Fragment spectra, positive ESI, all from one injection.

Scan(spectrumId="F1", z="1+", pepmass=457.2924, mz_values=[339.3251, 276.0921, 275.0882, 257.0775, 231.0621, 213.0513, 187.0360, 177.1116, 169.0255, 133.0854, 124.9993, 117.0542, 107.0697, 98.9836, 89.0592, 85.1007, 71.0851, 57.0695], intensity_values=[58, 51, 999, 64, 122, 95, 130, 248, 442, 419, 511, 52, 51, 57, 645, 133, 130, 79], label=["", "", "C8H20O8P+ loss of C13H26", "C8H18O7P+", "C6H16O7P+", "C6H14O6P+", "C4H12O6P+", "C8H17O4+", "C4H10O5P+", "C6H13O3+", "C2H6O4P+", "C5H9O3+", "C4H11O3+", "H4O4P+", "C4H9O2+", "C6H13+", "C5H11+", "C4H9+"])
-> Tentatively CCCCCCCCCCCCCOCCOCCOCCOCCOP(=O)(O)O or a related isomer (C21H45O8P, [M+H]+). (p = 0.51). tR 10.0 min.
Possible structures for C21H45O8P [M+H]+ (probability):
CCCCCCCCCCCCCOCCOCCOCCOCCOP(=O)(O)O (0.32)
CC(C)CCCCCCCCCCOCCOCCOCCOCCOP(=O)(O)O (in silico) (0.03)
none of these (0.65)

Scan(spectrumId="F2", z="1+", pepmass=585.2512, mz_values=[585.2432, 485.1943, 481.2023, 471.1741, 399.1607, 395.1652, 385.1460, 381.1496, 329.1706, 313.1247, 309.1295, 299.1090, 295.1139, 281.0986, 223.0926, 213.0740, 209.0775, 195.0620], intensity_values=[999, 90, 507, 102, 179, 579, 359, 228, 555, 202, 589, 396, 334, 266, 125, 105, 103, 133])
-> Unassigned. tR 8.5 min.

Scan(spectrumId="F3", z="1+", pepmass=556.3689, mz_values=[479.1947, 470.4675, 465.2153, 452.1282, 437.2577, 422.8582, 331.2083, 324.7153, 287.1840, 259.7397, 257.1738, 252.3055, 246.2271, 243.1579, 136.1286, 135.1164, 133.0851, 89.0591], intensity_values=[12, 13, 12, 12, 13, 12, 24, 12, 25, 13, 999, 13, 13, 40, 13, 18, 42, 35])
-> Ranked ion formulas (unconfirmed): C26H54NO11+ 0.51. The first would be C26H50O11 as [M+NH4]+. If C26H54NO11+: fragment formulas: 257.1738 C14H25O4+, 133.0851 C6H13O3+. tR 8.2 min.

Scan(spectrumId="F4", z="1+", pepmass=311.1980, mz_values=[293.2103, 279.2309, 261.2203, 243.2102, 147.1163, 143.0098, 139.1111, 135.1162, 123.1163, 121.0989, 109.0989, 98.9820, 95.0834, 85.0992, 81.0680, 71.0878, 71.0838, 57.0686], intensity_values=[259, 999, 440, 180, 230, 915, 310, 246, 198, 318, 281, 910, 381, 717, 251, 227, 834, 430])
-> The ion is C14H32O5P+. A better scan would help confirm this. Some main peaks are unassigned, so the spectrum may be mixed. tR 9.1 min.

Scan(spectrumId="F5", z="1+", pepmass=241.1796, mz_values=[241.1792, 223.1485, 223.1329, 223.1119, 213.1267, 213.0897, 209.1530, 205.1224, 199.1112, 195.1174, 185.1325, 185.0964, 181.1214, 181.0855, 157.1013, 153.0906, 135.1170, 89.0592], intensity_values=[44, 11, 14, 18, 31, 20, 999, 11, 27, 12, 11, 14, 14, 16, 11, 119, 12, 15], label=["precursor", "", "", "", "", "", "C13H21O2+ loss of CH4O", "", "", "", "", "", "", "", "", "C9H13O2+ loss of C5H12O", "", ""])
-> Ion C14H25O3+, likely [M+H]+ of C14H24O3; structure open. (p = 0.74). tR 7.8 min.

Scan(spectrumId="F6", z="1+", pepmass=503.2828, mz_values=[503.2818, 359.2020, 305.1642, 235.0962, 133.0855, 126.0215, 104.1065, 89.0593], intensity_values=[999, 14, 8, 10, 17, 6, 12, 25], label=["precursor", "C16H32NaO7+ loss of C7H12O3", "", "C13H15O4+", "C6H13O3+", "", "", "C4H9O2+"])
-> Ion C23H44NaO10+, likely [M+Na]+ of C23H44O10; structure open. Another ion of the same compound would help confirm this. (p = 0.84). tR 8.9 min.

Scan(spectrumId="F7", z="1+", pepmass=589.3708, mz_values=[407.1661, 319.1141, 301.1035, 275.0881, 257.0776, 231.0620, 213.0515, 187.0358, 177.1115, 169.0254, 143.0097, 133.0854, 124.9993, 117.0905, 89.0592, 85.1006, 71.0851, 57.0695], intensity_values=[150, 40, 99, 76, 194, 87, 238, 44, 106, 799, 52, 444, 999, 39, 390, 190, 190, 103], label=["C14H32O11P+ loss of C13H26", "", "C10H22O8P+", "C8H20O8P+", "C8H18O7P+", "C6H16O7P+", "C6H14O6P+", "C4H12O6P+", "C8H17O4+", "C4H10O5P+", "C2H8O5P+", "C6H13O3+", "C2H6O4P+", "", "C4H9O2+", "C6H13+", "C5H11+", "C4H9+"])
-> Ion C27H58O11P+, likely [M+H]+ of C27H57O11P; structure open. Likely class: Organic phosphoric acids and derivatives. (p = 0.80). tR 9.6 min.
Possible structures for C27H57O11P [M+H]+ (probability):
CCCCCCCCCCCCCOCCOCCOCCOCCOCCOCCOCCOP(=O)(O)O (in silico) (0.06)
CC(C)CCCCCCCCCCOCCOCCOCCOCCOCCOCCOCCOP(=O)(O)O (in silico) (0.04)
none of these (0.90)

Scan(spectrumId="F8", z="1+", pepmass=602.4108, mz_values=[215.1639, 185.1535, 177.1116, 171.1372, 133.0852, 89.0591, 87.0428], intensity_values=[16, 20, 17, 999, 106, 88, 13], label=["", "", "", "C10H19O2+", "C6H13O3+", "C4H9O2+", ""])
-> Tentatively CCCCCCCC(=O)OCCOCCOCCOCCOCCOCCOCCOCCOCCOCCO (C28H56O12, [M+NH4]+). (p = 0.59). tR 8.3 min.
Possible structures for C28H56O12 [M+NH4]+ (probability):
CCCCCCCC(=O)OCCOCCOCCOCCOCCOCCOCCOCCOCCOCCO (0.59)
CCCCC(CC)C(=O)OCCOCCOCCOCCOCCOCCOCCOCCOCCOCCO (0.19)
none of these (0.22)

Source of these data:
Source given for the study: environmental samples
Instrument: LTQ Orbitrap Elite
Preparation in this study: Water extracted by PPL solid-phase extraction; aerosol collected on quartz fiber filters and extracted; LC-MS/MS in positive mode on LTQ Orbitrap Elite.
This injection: setting: pier ocean water; latitude and longitude as deposited: 32.58 N, 117.14 W; site: Imperial Beach; method: LC-MS/MS positive mode, LTQ Orbitrap Elite; material: seawater or river water; extract: PPL solid-phase extraction
Data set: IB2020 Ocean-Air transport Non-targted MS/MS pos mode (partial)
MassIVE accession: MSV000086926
